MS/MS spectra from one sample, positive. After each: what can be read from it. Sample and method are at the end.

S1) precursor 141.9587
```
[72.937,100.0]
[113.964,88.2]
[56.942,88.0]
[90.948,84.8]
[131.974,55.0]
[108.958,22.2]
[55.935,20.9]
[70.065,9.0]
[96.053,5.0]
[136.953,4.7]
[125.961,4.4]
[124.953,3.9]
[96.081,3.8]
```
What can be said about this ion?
Reads as inorganic or metal-containing ion. (p = 0.80). Retention 675 s. CE 57.

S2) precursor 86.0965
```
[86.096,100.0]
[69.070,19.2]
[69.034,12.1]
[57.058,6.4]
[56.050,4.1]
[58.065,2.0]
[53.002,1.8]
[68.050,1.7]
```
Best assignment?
Likely formula C5H11N ([M+H]+, ion C5H12N+). (p = 0.80). Retention 675 s. CE 57.
Candidates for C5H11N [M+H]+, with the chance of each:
- 0.07 pentan-2-imine, CCCC(C)=N
- 0.07 Piperidine, C1CCNCC1
- 0.86 something else
Peak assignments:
- 56.050: C3H6N+ (C2H6 lost)
- 58.065: C3H8N+ (C2H4 lost)
- 69.070: C5H9+ (NH3 lost)
- 86.096: precursor

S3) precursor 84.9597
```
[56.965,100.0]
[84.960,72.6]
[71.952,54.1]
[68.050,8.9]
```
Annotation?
Reads as inorganic or metal-containing ion. This scan alone may not settle the call. (p = 0.78). Retention 676 s. CE 57.

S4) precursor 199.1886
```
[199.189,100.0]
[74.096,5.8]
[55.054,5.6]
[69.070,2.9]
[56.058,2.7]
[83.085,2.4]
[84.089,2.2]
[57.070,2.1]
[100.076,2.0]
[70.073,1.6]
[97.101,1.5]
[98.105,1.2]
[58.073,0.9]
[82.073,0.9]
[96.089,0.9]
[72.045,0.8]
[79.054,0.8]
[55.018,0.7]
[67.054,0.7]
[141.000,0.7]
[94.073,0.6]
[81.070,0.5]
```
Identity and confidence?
Small ions: 74.096 C4H12N+. Retention 676 s. CE 57.

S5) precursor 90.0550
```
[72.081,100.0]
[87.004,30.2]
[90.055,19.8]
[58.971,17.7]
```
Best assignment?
Best ion formula, uncertain: C3H8NO2+. Some main peaks are unassigned, so the spectrum may be mixed. Retention 676 s. CE 57.

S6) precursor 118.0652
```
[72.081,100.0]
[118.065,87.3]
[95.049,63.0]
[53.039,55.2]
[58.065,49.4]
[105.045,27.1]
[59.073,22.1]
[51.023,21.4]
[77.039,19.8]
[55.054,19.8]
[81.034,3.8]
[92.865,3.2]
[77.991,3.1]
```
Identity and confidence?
The ion is C8H8N+. The spectrum may be mixed. Retention 677 s. CE 57.

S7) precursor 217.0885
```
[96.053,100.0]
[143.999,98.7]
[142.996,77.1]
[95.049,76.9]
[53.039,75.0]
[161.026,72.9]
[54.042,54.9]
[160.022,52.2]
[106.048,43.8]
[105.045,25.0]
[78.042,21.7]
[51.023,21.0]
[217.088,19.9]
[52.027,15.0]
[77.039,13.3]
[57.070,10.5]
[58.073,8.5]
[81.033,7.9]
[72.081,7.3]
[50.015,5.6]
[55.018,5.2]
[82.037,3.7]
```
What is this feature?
Reads as magnesium adduct ion (MgC4H16N3O4Na+). (p = 0.55). Retention 678 s. CE 57.

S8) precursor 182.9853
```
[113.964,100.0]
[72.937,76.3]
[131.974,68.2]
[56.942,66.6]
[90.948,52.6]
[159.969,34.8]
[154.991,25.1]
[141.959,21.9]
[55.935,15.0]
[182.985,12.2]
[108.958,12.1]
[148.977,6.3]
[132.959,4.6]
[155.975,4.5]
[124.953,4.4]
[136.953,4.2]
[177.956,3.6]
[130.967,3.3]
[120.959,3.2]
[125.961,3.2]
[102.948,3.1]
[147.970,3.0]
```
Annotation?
Reads as inorganic or metal-containing ion. (p = 0.80). Retention 678 s. CE 57.

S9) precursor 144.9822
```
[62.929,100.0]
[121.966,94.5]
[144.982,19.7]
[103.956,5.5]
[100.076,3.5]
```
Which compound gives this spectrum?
Reads as inorganic or metal-containing ion. (p = 0.80). Retention 678 s. CE 57.

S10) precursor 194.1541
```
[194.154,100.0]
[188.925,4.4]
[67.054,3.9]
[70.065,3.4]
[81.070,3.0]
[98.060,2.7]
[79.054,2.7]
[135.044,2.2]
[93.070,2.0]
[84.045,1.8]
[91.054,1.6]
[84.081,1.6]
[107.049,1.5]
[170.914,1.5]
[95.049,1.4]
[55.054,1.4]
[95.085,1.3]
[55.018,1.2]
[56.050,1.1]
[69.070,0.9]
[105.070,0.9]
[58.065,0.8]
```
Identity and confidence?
The ion is C12H20NO+. (p = 0.99). Retention 679 s. CE 57.
Peak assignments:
- 55.018: C3H3O+
- 55.054: C4H7+
- 56.050: C3H6N+
- 58.065: C3H8N+
- 67.054: C5H7+
- 69.070: C5H9+
- 70.065: C4H8N+
- 79.054: C6H7+
- 81.070: C6H9+
- 84.045: C4H6NO+
- 84.081: C5H10N+
- 91.054: C7H7+
- 93.070: C7H9+
- 95.049: C6H7O+ (C6H13N lost)
- 95.085: C7H11+ (C5H9NO lost)
- 98.060: C5H8NO+ (C7H12 lost)
- 105.070: C8H9+ (C4H11NO lost)
- 107.049: C7H7O+ (C5H13N lost)
- 194.154: precursor

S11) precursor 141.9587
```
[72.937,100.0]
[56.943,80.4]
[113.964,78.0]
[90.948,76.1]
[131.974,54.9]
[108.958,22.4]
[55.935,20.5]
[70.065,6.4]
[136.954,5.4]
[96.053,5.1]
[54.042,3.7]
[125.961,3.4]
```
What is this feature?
Reads as inorganic or metal-containing ion. (p = 0.80). Retention 680 s. CE 57.

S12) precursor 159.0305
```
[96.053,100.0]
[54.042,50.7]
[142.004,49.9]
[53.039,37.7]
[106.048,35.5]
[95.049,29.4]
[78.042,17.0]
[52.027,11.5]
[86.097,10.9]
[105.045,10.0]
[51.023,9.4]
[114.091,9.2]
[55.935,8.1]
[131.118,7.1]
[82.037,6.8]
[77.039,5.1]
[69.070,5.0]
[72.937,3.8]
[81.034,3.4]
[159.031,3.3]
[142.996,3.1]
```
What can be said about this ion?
The ion is C6H8NO2S+. The selected precursor is its M+1 isotope peak. Retention 680 s. CE 57.

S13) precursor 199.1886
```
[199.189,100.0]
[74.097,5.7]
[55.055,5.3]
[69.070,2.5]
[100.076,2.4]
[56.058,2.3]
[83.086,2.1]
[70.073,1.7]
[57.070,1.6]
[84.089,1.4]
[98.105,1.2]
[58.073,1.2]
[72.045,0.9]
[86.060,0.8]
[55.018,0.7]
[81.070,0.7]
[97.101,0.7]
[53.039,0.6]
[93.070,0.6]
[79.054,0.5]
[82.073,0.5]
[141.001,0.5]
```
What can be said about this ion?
Small ions: 74.097 C4H12N+. Retention 681 s. CE 57.

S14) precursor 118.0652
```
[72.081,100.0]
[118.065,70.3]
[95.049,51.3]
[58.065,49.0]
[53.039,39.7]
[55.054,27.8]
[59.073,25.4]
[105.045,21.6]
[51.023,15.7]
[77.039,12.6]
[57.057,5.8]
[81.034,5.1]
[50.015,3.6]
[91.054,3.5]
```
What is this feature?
The ion is C8H8N+. The spectrum may be mixed. Retention 682 s. CE 57.

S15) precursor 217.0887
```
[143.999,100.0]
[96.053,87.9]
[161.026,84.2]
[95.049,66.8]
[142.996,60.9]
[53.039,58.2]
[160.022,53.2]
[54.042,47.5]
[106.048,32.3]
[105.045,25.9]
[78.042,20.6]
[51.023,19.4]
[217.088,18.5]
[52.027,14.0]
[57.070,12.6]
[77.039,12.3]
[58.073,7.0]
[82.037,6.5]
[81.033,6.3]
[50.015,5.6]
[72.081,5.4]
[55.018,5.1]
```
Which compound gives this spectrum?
Reads as magnesium adduct ion (MgC4H16N3O4Na+). (p = 0.55). Retention 682 s. CE 57.

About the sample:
Organism listed for the study: Eggerthella lenta
Instrument: Thermo Q Exactive HF hybrid Orbitrap
Sample metadata: arg group: HR; strain: c; chromatography: HILIC; ACQUITY UPLC BEH Amide (150 x 2.1mm,1.7um)
Data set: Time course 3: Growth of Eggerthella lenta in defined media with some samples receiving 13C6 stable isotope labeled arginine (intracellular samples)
